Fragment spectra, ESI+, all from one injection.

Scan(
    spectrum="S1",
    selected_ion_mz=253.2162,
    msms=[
    (222.9872, 0.121),
    (217.1910, 0.151),
    (174.1396, 0.138),
    (173.1340, 0.101, "C13H17+ (loss of C3H12O2)"),
    (133.0865, 0.134),
    (129.0714, 0.174),
    (124.0821, 0.114),
    (121.1075, 0.168),
    (120.0882, 0.201),
    (120.0571, 0.141),
    (119.0891, 0.168),
    (114.0672, 0.151),
    (109.0954, 0.124),
    (105.0727, 0.215),
    (105.0409, 0.201),
    (104.0627, 0.117),
    (96.0536, 0.091),
    (95.0847, 0.473, "C7H11+ (loss of C9H18O2)"),
    (95.0487, 0.104, "C6H7O+ (loss of C10H22O)"),
    (93.0691, 0.121, "C7H9+ (loss of C9H20O2)"),
    (92.0574, 0.107),
    (91.0553, 0.597, "C7H7+ (loss of C9H22O2)"),
    (91.0395, 0.091),
    (83.0861, 0.211, "C6H11+ (loss of C10H18O2)"),
    (83.0504, 0.124, "C5H7O+ (loss of C11H22O)"),
    (82.0750, 0.154),
    (81.0713, 1.000, "C6H9+ (loss of C10H20O2)"),
    (79.0543, 0.403, "C6H7+ (loss of C10H22O2)")
]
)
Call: Ion C16H29O2+, likely [M+H]+ of C16H28O2; structure open. RT = 204 s

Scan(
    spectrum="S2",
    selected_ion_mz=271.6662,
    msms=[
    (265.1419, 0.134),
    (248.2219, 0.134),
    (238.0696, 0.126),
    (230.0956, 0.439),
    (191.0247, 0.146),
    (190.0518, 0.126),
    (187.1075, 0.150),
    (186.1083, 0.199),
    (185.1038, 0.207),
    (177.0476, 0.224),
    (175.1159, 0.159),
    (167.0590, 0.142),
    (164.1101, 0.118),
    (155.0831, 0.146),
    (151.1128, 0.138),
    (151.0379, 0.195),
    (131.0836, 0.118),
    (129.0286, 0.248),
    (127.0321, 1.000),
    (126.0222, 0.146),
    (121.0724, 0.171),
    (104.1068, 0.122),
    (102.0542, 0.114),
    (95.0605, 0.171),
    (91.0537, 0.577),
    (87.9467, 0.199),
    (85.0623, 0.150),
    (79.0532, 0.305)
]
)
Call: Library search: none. Formula: undetermined. RT = 155 s

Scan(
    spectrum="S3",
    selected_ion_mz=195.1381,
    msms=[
    (195.1396, 0.104, "precursor"),
    (165.0908, 0.157, "C10H13O2+ (loss of C2H6)"),
    (162.0536, 0.129),
    (147.0816, 0.129, "C10H11O+ (loss of C2H8O)"),
    (137.1018, 0.116),
    (135.1169, 0.137, "C10H15+ (loss of C2H4O2)"),
    (131.0836, 0.116),
    (128.0618, 0.044),
    (121.0672, 0.100),
    (113.1265, 0.181),
    (109.0997, 0.133, "C8H13+ (loss of C4H6O2)"),
    (107.0847, 0.104, "C8H11+ (loss of C4H8O2)"),
    (107.0458, 0.116),
    (106.0634, 0.145),
    (105.0694, 0.257, "C8H9+ (loss of C4H10O2)"),
    (105.0435, 0.462),
    (95.0855, 0.137, "C7H11+ (loss of C5H8O2)"),
    (95.0451, 0.112),
    (93.0714, 0.257, "C7H9+ (loss of C5H10O2)"),
    (91.0541, 0.341, "C7H7+ (loss of C5H12O2)"),
    (90.8727, 0.064),
    (83.0863, 0.108, "C6H11+ (loss of C6H8O2)"),
    (83.0504, 0.092, "C5H7O+ (loss of C7H12O)"),
    (81.0699, 0.650, "C6H9+ (loss of C6H10O2)"),
    (79.0539, 1.000, "C6H7+ (loss of C6H12O2)")
]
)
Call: Ion C12H19O2+, likely [M+H]+ of C12H18O2; structure open. RT = 171 s.
Ranked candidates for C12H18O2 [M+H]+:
Sedanolide, CCCCC1OC(=O)C2=CCCCC21 28%
C=C(C)C1CC=C(C)C(OC(C)=O)C1 13%
p-Mentha-1(7),5-dien-2-ol acetate, C=C1C=CC(C(C)C)CC1OC(C)=O 5%
not listed 54%

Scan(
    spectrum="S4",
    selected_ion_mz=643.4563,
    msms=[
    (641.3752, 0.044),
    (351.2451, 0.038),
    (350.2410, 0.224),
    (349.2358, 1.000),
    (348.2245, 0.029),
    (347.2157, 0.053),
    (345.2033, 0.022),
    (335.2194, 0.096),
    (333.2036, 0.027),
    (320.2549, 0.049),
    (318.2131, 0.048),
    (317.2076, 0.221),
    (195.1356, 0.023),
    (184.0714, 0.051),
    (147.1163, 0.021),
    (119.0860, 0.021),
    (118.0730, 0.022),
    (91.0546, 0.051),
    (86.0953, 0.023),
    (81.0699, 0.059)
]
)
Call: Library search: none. Formula: undetermined. Low-mass fragments fit 91.0546 C7H7+, 81.0699 C6H9+. RT = 221 s

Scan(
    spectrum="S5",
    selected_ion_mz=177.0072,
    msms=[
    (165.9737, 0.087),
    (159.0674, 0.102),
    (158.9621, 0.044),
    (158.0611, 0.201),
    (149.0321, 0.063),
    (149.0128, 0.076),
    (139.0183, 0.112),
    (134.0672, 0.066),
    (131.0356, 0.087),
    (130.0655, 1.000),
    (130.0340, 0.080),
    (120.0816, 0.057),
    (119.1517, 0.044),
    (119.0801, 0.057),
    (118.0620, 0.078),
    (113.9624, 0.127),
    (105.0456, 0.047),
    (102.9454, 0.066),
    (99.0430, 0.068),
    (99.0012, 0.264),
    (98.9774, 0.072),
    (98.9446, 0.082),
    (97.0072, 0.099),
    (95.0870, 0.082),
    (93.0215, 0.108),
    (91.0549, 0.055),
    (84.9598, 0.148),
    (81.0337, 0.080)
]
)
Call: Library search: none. Formula: undetermined. RT = 99 s

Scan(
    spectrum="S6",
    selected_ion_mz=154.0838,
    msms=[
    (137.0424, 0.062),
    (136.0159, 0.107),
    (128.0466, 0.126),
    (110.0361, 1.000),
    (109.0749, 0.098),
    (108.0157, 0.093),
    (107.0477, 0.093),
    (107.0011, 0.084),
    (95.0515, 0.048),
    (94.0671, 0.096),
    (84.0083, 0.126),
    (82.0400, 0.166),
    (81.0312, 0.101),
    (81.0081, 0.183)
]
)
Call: Tentative composition C6H13NNaO2+. This ion alone may not settle the call. Much of the strong signal is not assigned to this ion. RT = 39 s

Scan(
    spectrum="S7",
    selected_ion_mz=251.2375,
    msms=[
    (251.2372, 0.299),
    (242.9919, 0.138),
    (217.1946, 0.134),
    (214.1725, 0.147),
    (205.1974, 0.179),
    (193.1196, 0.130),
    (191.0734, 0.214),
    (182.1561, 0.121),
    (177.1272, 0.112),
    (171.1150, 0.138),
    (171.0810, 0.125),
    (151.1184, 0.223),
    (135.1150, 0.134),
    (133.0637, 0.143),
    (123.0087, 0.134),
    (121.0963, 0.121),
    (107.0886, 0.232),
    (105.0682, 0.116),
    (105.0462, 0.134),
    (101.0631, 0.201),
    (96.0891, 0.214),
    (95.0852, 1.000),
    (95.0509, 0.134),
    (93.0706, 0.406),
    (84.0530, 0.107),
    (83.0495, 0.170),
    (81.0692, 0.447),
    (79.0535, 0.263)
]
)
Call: Tentative composition C17H31O+. RT = 225 s

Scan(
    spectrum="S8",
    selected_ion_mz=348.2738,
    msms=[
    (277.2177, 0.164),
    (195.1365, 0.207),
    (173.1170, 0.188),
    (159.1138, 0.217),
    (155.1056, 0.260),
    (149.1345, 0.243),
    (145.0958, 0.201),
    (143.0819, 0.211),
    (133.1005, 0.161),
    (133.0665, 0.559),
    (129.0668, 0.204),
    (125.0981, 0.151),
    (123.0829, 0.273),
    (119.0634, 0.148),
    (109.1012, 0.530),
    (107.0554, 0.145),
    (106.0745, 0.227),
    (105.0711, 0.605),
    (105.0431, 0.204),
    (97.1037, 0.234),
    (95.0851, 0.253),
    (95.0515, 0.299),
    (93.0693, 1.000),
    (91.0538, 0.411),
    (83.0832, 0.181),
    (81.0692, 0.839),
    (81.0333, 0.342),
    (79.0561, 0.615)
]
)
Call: Tentative composition C18H38NO5+. This scan alone may not settle the call. RT = 173 s

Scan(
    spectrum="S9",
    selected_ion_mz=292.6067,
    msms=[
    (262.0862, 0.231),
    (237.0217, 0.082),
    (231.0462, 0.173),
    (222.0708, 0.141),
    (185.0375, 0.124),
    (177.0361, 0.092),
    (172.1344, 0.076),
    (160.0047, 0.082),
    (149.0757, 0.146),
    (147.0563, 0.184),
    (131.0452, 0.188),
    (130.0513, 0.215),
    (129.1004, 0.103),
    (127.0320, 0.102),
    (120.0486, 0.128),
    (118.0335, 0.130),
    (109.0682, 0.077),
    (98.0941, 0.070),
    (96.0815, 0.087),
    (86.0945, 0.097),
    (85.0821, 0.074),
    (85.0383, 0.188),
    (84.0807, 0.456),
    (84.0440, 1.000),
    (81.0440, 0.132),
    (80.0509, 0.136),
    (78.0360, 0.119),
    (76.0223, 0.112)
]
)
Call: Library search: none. Formula: undetermined. Low-mass fragments fit 85.0383 C3H5N2O+, 84.0807 C5H10N+, 80.0509 C5H6N+. RT = 142 s

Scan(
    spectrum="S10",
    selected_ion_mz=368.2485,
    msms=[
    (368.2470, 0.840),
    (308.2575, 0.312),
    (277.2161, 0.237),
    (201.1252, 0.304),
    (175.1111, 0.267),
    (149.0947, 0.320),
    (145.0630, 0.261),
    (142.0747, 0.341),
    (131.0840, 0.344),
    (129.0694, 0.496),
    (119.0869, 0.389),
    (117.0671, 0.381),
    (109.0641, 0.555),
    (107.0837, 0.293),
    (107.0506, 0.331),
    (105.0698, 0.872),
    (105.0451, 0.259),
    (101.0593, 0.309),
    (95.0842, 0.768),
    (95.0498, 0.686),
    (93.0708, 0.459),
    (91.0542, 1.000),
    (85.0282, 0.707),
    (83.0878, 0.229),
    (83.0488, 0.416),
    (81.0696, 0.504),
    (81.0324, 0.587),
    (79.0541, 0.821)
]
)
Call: Tentative composition C21H35O5+. The selected precursor is its M+1 isotope peak. RT = 190 s

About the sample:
Source: Mus musculus
Acquired on: maXis
Preparation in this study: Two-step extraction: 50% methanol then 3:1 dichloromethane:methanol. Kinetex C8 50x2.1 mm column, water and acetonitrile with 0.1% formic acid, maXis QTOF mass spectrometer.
Material: heart tissue
Health: uninfected control
Data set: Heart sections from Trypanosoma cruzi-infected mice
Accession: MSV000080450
